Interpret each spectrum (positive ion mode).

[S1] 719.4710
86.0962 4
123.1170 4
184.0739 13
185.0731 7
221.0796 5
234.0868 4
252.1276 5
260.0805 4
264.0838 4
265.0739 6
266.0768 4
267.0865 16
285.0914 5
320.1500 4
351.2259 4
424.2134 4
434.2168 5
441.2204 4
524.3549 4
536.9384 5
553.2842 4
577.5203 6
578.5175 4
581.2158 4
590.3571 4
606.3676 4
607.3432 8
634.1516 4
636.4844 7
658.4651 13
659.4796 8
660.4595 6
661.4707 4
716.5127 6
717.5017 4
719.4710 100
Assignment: Low-mass fragments fit 123.1170 C9H15+, 86.0962 C5H12N+. tR 10.6 min.

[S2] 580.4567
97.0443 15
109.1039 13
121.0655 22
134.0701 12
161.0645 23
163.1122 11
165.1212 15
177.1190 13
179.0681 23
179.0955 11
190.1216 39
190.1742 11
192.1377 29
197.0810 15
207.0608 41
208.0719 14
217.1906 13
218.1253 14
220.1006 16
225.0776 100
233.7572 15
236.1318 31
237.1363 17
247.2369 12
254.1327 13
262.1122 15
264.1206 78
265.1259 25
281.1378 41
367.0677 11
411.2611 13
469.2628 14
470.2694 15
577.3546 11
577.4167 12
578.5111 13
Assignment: Low-mass fragments fit 163.1122 C11H15O+, 121.0655 C8H9O+. tR 10.3 min.

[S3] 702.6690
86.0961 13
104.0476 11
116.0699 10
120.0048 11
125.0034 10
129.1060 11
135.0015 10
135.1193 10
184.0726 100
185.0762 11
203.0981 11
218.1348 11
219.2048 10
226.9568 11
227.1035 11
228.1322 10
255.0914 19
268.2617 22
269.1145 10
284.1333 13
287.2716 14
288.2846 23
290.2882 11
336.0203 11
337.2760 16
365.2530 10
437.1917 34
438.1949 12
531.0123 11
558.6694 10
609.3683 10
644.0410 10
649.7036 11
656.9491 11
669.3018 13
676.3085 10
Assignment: Low-mass fragments fit 116.0699 C5H10NO2+, 86.0961 C5H12N+. tR 6.1 min.

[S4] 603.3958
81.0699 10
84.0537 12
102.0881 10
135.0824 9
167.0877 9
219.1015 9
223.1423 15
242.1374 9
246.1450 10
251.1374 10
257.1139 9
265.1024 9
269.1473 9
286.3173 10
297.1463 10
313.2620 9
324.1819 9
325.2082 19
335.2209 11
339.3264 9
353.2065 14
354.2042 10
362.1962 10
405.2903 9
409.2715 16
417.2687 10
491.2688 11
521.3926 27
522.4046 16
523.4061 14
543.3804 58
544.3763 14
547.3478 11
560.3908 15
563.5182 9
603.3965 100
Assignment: Losses from the precursor: HNCO to 560.3908. Low-mass fragments fit 81.0699 C6H9+. tR 8.8 min.

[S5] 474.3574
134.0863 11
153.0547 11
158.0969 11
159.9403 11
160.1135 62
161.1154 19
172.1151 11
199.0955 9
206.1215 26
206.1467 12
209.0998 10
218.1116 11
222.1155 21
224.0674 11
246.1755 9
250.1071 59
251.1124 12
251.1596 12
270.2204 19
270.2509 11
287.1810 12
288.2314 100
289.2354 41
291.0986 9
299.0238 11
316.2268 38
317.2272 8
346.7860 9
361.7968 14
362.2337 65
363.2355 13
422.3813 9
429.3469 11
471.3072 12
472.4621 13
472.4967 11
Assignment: Low-mass fragments fit 158.0969 C11H12N+. tR 10.3 min.

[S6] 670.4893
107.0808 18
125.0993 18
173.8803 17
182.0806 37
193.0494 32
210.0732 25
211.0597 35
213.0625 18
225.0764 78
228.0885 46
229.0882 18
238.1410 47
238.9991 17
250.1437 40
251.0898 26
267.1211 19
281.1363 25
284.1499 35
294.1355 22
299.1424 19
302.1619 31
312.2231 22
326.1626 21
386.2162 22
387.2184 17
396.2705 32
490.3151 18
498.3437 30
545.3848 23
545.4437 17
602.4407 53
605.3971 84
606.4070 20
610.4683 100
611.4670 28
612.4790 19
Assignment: Losses from the precursor: C2H4O2 to 610.4683. Low-mass fragments fit 107.0808 C3H11N2O2+. tR 10.2 min.

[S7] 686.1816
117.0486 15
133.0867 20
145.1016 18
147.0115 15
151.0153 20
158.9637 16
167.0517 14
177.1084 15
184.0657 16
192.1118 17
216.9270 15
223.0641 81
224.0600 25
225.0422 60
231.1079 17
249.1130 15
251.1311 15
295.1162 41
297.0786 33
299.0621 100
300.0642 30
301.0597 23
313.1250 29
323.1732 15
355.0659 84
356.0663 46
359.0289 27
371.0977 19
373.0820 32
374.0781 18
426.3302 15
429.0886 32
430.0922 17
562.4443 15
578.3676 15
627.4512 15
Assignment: Low-mass fragments fit 145.1016 C11H13+, 133.0867 C6H13O3+. Often a marker: 133.0867 (polyethylene glycol unit); isomers are possible. tR 10.9 min.

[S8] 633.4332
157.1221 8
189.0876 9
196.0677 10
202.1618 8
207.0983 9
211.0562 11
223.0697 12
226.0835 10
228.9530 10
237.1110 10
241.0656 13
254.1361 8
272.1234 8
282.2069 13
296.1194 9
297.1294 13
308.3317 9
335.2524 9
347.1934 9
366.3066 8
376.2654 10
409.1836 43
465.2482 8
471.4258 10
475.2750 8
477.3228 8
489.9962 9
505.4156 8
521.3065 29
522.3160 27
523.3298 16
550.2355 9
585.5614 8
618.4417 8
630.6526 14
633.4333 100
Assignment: Tentative composition C35H62NaO8+. tR 10.7 min.

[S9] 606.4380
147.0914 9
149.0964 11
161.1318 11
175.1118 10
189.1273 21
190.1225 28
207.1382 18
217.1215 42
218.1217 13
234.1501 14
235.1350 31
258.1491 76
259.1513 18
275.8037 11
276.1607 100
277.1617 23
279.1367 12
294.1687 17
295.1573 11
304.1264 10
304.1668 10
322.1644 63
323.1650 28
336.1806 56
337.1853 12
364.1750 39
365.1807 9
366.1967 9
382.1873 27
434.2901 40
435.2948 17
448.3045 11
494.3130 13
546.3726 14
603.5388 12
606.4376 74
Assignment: Low-mass fragments fit 161.1318 C12H17+, 149.0964 C10H13O+, 147.0914 C9H11N2+. tR 9.9 min.

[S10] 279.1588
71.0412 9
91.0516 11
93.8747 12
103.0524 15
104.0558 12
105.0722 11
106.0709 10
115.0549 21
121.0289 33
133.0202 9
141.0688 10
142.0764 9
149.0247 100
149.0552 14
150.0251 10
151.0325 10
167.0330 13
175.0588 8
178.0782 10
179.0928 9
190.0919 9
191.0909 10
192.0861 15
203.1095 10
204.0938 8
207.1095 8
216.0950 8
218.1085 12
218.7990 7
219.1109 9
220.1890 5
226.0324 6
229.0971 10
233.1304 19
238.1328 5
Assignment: Ion C16H23O4+, likely [M+H]+ of C16H22O4; structure open. tR 9.7 min.

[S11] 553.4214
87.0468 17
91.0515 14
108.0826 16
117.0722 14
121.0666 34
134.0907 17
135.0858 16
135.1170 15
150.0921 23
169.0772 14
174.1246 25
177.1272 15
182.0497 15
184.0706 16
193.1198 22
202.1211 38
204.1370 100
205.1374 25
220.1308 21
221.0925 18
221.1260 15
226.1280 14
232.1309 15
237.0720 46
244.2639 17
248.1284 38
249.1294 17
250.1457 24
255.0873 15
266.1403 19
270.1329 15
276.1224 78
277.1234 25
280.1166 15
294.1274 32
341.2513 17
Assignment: Low-mass fragments fit 150.0921 C9H12NO+, 135.1170 C10H15+. tR 9.2 min.

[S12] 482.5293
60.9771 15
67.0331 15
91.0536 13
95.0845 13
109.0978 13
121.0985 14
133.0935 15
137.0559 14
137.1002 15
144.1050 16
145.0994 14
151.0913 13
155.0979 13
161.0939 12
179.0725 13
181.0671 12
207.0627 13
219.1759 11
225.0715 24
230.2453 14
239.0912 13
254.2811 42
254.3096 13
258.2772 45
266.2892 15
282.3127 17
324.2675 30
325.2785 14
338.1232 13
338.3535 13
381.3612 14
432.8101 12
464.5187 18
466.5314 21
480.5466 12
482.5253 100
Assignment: Losses from the precursor: H2O to 464.5187. Low-mass fragments fit 91.0536 C7H7+. Often a marker: 91.0536 (benzyl or tropylium); isomers are possible. tR 9.4 min.

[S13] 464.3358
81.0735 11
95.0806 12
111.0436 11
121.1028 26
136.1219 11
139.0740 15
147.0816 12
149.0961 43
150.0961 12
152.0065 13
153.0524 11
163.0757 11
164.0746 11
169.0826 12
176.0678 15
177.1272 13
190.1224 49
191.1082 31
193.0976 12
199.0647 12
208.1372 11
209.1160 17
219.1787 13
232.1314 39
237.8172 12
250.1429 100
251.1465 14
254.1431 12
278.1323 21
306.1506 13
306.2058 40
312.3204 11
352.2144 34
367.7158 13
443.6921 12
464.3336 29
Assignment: Tentative composition C27H46NO5+. tR 9.1 min.

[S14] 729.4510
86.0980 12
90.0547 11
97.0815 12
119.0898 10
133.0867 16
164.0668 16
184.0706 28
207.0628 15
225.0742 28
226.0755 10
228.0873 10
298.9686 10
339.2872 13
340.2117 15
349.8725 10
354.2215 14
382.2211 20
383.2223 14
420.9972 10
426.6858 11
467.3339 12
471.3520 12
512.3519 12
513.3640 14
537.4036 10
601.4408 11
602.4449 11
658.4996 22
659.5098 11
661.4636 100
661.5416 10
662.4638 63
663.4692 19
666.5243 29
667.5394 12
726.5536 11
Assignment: Low-mass fragments fit 133.0867 C6H13O3+, 90.0547 C3H8NO2+. Often a marker: 133.0867 (polyethylene glycol unit); isomers are possible. tR 11.3 min.

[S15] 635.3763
190.1003 3
205.0833 4 C10H14NaO3+
206.0876 6
224.0945 4
233.0794 10
251.0904 10
252.0963 9
269.1011 16
270.1053 5
291.0793 5
295.2135 3 C14H31O6+
348.1364 4
351.1067 5 C15H20NaO8+
365.3004 5 C21H42NaO3+
366.3045 4
377.2473 6
403.2066 16 C21H32NaO6+
404.2108 4
460.2707 19
461.2701 4 C21H42NaO9+
463.2301 36 C23H36NaO8+
464.2297 22
505.2411 4 C25H38NaO9+
515.3372 12
516.3374 4
520.2835 10
523.2522 11 C25H40NaO10+
524.2556 6 C25H41NaO10+•
572.3934 13
573.3915 8
575.3526 51 C31H52NaO8+ loss of C2H4O2
576.3596 17 C31H53NaO8+•
577.3629 5
632.4130 52
633.4143 33
635.3747 100 precursor
Assignment: Ion C33H56NaO10+, likely [M+Na]+ of C33H56O10; structure open. Confidence 0.79. tR 8.9 min.

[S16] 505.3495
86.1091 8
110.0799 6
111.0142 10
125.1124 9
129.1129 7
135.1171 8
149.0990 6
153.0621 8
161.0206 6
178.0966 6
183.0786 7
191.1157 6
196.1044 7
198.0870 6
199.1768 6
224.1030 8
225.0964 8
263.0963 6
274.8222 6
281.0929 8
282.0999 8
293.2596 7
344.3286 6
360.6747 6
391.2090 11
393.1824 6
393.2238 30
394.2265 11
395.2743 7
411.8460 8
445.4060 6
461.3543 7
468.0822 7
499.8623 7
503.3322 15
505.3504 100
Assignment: Low-mass fragments fit 135.1171 C10H15+, 129.1129 C5H13N4+. tR 9.4 min.

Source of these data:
Species: Homo sapiens
MS platform: maXis
Study design: Cross-sectional and some longitudinal sputum samples from adult patients were profiled by untargeted LC-MS/MS to relate sputum metabolome to disease severity and microbiome. Samples were extracted with ethyl acetate/methanol and with ethanol.
This injection: method: C18 reversed-phase, positive ESI, maXis qTOF; material: sputum
Title: Cross Sectional CF Sputum Samples
